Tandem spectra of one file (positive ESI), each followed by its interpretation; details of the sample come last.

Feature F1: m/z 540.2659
m/z 275.1878; rel_int 21.7 / m/z 257.1752; rel_int 93.1; label C14H25O4+ / m/z 239.1644; rel_int 66.8 / m/z 221.1547; rel_int 23.2; label C14H21O2+ / m/z 167.0704; rel_int 30.1; label C9H11O3+
m/z 139.0399; rel_int 21.0; label C7H7O3+ / m/z 137.0602; rel_int 93.8; label C8H9O2+ / m/z 121.0292; rel_int 100.0; label C7H5O2+ / m/z 111.0445; rel_int 23.1; label C6H7O2+ / m/z 107.0497; rel_int 60.1; label C7H7O+
m/z 95.0861; rel_int 55.8; label C7H11+ / m/z 85.0289; rel_int 48.5; label C4H5O2+ / m/z 70.0659; rel_int 21.4 / m/z 67.0551; rel_int 30.7; label C5H7+
ID: Best ion formula, uncertain: C23H42NO13+. This ion alone may not settle the call. Confidence 0.74. RT 10.3 min.

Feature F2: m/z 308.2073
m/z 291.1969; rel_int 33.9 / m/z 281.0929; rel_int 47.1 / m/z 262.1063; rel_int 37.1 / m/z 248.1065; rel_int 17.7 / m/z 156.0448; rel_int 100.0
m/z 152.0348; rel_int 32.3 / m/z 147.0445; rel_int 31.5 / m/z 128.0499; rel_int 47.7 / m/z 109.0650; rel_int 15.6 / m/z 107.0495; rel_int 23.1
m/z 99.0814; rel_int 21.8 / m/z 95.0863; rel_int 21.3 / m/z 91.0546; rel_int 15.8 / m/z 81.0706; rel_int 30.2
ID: Small ions: 107.0495 C7H7O+, 99.0814 C6H11O+, 95.0863 C7H11+, 91.0546 C7H7+, 81.0706 C6H9+. Often a marker: 91.0546 (benzyl or tropylium); isomers are possible. RT 10.3 min.

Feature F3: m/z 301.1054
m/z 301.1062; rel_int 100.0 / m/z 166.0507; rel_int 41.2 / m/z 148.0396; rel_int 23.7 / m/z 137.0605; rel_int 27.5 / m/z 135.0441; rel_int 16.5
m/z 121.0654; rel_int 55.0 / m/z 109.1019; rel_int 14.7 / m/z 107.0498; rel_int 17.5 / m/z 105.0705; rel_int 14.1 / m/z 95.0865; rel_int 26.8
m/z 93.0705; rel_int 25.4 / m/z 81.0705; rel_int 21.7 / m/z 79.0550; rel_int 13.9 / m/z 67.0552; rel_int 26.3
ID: Small ions: 137.0605 C8H9O2+, 121.0654 C8H9O+, 109.1019 C8H13+, 107.0498 C7H7O+, 105.0705 C8H9+, 95.0865 C7H11+, 93.0705 C7H9+, 81.0705 C6H9+, 79.0550 C6H7+. RT 10.3 min.

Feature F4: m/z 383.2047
m/z 383.2054; rel_int 100.0; label C18H32NaO7+ precursor / m/z 366.1969; rel_int 3.2 / m/z 365.1951; rel_int 15.1; label C18H30NaO6+ / m/z 260.1403; rel_int 3.7 / m/z 248.1406; rel_int 5.6
m/z 230.1300; rel_int 4.7 / m/z 205.0712; rel_int 2.6; label C8H13O6+ / m/z 203.1804; rel_int 3.1; label C15H23+ / m/z 203.1182; rel_int 2.5 / m/z 181.0842; rel_int 2.3; label C8H14NaO3+
m/z 147.1174; rel_int 2.6; label C11H15+ / m/z 137.0602; rel_int 6.7; label C8H9O2+ / m/z 127.0397; rel_int 2.0; label C6H7O3+ / m/z 95.0863; rel_int 2.0; label C7H11+
ID: C18H32NaO7+; most likely C18H32O7 as [M+Na]+. No structure assigned. This scan alone may not settle the call. Confidence 0.91. RT 10.3 min.

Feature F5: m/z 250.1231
m/z 250.1232; rel_int 100.0; label C17H16NO+ precursor / m/z 235.0996; rel_int 7.9; label C16H13NO+• / m/z 234.0919; rel_int 4.7; label C16H12NO+ / m/z 215.0825; rel_int 5.9 / m/z 208.1338; rel_int 12.5
m/z 156.0813; rel_int 25.7; label C11H10N+ / m/z 144.0812; rel_int 16.0; label C10H10N+ / m/z 133.0654; rel_int 16.7; label C9H9O+ / m/z 130.0655; rel_int 6.6; label C9H8N+ / m/z 129.0704; rel_int 9.8; label C10H9+
m/z 121.0654; rel_int 24.6; label C8H9O+ / m/z 107.0498; rel_int 49.9; label C7H7O+ / m/z 105.0705; rel_int 7.5; label C8H9+ / m/z 98.9849; rel_int 18.4
ID: C17H16NO+; most likely C17H15NO as [M+H]+. No structure assigned. Confidence 0.82. RT 10.3 min.

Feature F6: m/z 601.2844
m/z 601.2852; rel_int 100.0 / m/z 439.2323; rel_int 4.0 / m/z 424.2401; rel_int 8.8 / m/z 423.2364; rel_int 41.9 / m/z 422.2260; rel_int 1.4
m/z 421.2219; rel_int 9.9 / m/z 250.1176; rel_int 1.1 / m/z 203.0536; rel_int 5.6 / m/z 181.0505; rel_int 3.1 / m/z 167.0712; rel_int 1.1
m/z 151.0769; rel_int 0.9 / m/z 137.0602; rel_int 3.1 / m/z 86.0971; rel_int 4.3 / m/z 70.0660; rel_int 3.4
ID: Mass differences fit C6H12O6 to 421.2219. Small ions: 86.0971 C5H12N+. RT 10.3 min.

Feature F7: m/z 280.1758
m/z 263.1642; rel_int 47.8 / m/z 251.0918; rel_int 29.1 / m/z 245.1382; rel_int 95.2 / m/z 227.1280; rel_int 100.0; label C12H19O4+ / m/z 207.0658; rel_int 62.5
m/z 189.1129; rel_int 73.7; label C9H17O4+ / m/z 149.0240; rel_int 23.6 / m/z 125.0966; rel_int 86.2; label C8H13O+ / m/z 107.0862; rel_int 28.7; label C8H11+ / m/z 99.0448; rel_int 32.7; label C5H7O2+
m/z 97.1019; rel_int 61.2; label C7H13+ / m/z 83.0862; rel_int 32.6; label C6H11+ / m/z 81.0706; rel_int 33.1; label C6H9+ / m/z 67.0551; rel_int 25.9; label C5H7+
ID: Tentatively the lipid MG 9:1;O2 (C12H22O6, [M+NH4]+). Confidence 0.50. RT 10.3 min.

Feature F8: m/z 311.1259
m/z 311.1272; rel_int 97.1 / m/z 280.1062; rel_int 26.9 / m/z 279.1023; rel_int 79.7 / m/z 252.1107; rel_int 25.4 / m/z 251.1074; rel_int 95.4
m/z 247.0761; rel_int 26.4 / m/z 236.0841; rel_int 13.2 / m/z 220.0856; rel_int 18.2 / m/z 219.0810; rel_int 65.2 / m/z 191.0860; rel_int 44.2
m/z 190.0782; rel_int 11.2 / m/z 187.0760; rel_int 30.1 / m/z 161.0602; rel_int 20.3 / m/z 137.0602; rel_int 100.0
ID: Not annotated. RT 10.3 min.

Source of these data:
Source: Cyrtopodium glutiniferum
Acquired on: Q Exactive Plus
Preparation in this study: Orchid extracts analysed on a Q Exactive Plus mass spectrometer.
Project: Cyrtopodium glutiniferum Atlantic Forest
